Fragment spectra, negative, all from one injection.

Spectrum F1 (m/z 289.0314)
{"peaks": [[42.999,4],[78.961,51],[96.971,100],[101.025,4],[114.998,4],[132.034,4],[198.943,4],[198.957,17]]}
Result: The ion is C7H14O10P-. This scan alone may not settle the call. Elutes at 7.8 min.

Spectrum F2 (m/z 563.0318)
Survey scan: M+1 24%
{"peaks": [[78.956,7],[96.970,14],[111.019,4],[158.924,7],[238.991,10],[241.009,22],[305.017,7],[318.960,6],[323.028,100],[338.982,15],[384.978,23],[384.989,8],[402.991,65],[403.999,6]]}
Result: [M-H]- of C15H22N2O17P2, probably O=C1C(O)C(CO)OC(OP(=O)(O)OP(=O)(O)OCC2OC(n3ccc(=O)[nH]c3=O)C(O)C2O)C1O. Likely class: Pyrimidine nucleotides. (p = 0.70). Elutes at 7.8 min.
Annotated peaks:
- 96.970 H2O4P- dihydrogen phosphate
- 111.019 C4H3N2O2- (piece *n1ccc(=O)[nH]c1=O)
Possible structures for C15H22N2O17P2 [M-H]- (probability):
- O=C1C(O)C(CO)OC(OP(=O)(O)OP(=O)(O)OCC2OC(n3ccc(=O)[nH]c3=O)C(O)C2O)C1O: 70%
- none of these: 30%

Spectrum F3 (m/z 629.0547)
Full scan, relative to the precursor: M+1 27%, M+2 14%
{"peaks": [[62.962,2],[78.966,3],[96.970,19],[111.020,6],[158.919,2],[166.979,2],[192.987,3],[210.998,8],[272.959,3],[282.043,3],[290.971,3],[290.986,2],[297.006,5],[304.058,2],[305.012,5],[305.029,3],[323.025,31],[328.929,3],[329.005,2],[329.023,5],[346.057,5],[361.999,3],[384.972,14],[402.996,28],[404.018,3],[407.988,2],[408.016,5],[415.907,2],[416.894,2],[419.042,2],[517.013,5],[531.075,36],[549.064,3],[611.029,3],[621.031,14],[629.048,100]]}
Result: [M-H]- of C18H24N4O17P2; a weak lead is O=c1ccn(C2OC(COP(=O)(O)OC3C(OP(=O)(O)O)C(CO)OC3n3ccc(=O)[nH]c3=O)C(O)C2O)c(=O)[nH]1 or something close to it. Likely class: Pyrimidine nucleotides. (p = 0.52). Elutes at 7.8 min.
Annotated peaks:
- 96.970 H2O4P-
- 111.020 C4H3N2O2-
- 166.979 C2H5N2O3P2-
- 531.075 C18H20N4O13P- (H3PO4 lost)
- 629.048 C18H23N4O17P2- precursor

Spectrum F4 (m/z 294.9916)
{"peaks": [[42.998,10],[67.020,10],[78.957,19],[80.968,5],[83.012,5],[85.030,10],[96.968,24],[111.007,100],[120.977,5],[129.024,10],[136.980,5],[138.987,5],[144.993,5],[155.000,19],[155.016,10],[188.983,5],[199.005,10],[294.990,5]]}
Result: By mass alone: 85.030 C4H5O2-, 67.020 C4H3O-. Elutes at 7.9 min.

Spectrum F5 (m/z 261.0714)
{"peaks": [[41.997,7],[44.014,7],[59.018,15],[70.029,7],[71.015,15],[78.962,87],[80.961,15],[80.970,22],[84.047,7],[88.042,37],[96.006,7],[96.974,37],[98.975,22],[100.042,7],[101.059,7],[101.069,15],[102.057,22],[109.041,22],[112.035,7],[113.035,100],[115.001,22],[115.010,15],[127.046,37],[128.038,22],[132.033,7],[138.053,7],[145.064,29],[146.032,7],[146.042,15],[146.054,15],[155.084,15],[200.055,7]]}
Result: The ion is C9H13N2O7-. This scan alone may not settle the call. Some main peaks are unassigned, so the spectrum may be mixed. Elutes at 7.8 min.

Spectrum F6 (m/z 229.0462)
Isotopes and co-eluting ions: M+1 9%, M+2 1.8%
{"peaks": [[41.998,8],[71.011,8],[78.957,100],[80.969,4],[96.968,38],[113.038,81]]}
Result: The ion is C8H9N2O6-. Possibly formed in the source. Some main peaks are unassigned, so the spectrum may be mixed. Elutes at 7.9 min.

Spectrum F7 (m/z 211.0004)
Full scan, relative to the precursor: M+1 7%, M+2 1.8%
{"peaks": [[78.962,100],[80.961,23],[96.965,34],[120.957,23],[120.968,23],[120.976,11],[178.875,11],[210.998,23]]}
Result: Best ion formula, uncertain: C5H8O7P-. The call may need more than this one scan. Some main peaks are unassigned, so the spectrum may be mixed. Elutes at 7.9 min.

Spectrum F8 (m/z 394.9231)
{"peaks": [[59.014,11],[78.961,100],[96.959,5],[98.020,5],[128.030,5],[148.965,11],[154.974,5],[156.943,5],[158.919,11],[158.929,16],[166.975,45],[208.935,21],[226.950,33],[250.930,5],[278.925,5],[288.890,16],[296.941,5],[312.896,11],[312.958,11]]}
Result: Likely inorganic or metal-containing ion. (p = 0.65). Elutes at 7.8 min.

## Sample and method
Sample origin: Homo sapiens
MS platform: ABI Sciex 6600 TripleTOF
Study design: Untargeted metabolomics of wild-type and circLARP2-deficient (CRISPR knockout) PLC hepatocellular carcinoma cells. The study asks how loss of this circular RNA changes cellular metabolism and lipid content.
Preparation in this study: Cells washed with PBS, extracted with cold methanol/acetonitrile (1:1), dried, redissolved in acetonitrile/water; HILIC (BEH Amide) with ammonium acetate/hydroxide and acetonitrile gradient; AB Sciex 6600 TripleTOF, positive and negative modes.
Genotype: wild type
Strain: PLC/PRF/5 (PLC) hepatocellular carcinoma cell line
Material: Cultured cells
Sample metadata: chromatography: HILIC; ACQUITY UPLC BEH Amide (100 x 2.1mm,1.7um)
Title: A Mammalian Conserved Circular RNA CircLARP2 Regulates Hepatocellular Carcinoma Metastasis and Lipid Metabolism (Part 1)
